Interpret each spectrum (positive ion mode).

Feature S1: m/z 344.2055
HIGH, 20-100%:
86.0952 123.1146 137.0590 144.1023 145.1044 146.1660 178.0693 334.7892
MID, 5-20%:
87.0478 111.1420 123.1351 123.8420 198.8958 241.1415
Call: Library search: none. No confident formula. Fragments with one fitting formula: 146.1660 C7H20N3+, 144.1023 C7H14NO2+. tR 9.1 min.

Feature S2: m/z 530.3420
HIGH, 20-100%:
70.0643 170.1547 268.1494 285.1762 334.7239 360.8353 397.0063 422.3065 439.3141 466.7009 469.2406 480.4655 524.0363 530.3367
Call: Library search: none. No confident formula. Fragments with one fitting formula: 170.1547 C10H20NO+, 70.0643 C4H8N+. tR 9.6 min.

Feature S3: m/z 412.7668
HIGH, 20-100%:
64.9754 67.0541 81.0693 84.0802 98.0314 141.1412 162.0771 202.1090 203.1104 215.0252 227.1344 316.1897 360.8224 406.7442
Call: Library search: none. No confident formula. Fragments with one fitting formula: 84.0802 C5H10N+, 81.0693 C6H9+, 67.0541 C5H7+. tR 10.0 min.

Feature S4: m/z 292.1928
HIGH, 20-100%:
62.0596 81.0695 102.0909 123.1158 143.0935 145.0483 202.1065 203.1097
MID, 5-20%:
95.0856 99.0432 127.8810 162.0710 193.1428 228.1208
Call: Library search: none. No confident formula. Fragments with one fitting formula: 81.0695 C6H9+, 62.0596 C2H8NO+. tR 10.3 min.

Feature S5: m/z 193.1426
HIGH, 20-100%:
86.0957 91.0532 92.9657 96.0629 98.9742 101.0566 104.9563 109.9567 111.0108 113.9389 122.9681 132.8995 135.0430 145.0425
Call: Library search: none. No confident formula. Fragments with one fitting formula: 86.0957 C5H12N+. tR 10.3 min.

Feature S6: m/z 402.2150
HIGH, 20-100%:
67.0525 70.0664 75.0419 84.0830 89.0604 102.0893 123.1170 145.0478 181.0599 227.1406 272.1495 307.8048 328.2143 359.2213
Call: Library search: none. No confident formula. Losses from the precursor: C2H2O3 to 328.2143. Fragments with one fitting formula: 123.1170 C9H15+, 89.0604 C4H9O2+. tR 10.5 min.

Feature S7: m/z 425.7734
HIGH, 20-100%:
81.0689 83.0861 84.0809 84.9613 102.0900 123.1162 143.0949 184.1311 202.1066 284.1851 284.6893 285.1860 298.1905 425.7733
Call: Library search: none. No confident formula. Fragments with one fitting formula: 123.1162 C9H15+, 84.0809 C5H10N+, 83.0861 C6H11+, 81.0689 C6H9+. tR 10.6 min.

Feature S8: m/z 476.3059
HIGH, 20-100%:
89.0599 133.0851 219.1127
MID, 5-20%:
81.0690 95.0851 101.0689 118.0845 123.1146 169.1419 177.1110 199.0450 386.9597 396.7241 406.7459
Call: [M+NH4]+ of C20H42O11, probably decaethylene glycol, OCCOCCOCCOCCOCCOCCOCCOCCOCCOCCO. Confidence 0.83. tR 11.1 min.
Ranked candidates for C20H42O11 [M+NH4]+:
- decaethylene glycol, OCCOCCOCCOCCOCCOCCOCCOCCOCCOCCO, p=0.83
- COC(COCCOCCOCCOCCOCCOCCOCCOCCO)OC, p=0.05
- none of these, p=0.12

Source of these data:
Sample origin: Homo sapiens
Instrument: 6540 Q-TOF LC/MS
Material: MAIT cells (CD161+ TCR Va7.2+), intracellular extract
Time: 16 h
Treatment: IL-12/IL-18 plus anti-CD3/CD28
Study: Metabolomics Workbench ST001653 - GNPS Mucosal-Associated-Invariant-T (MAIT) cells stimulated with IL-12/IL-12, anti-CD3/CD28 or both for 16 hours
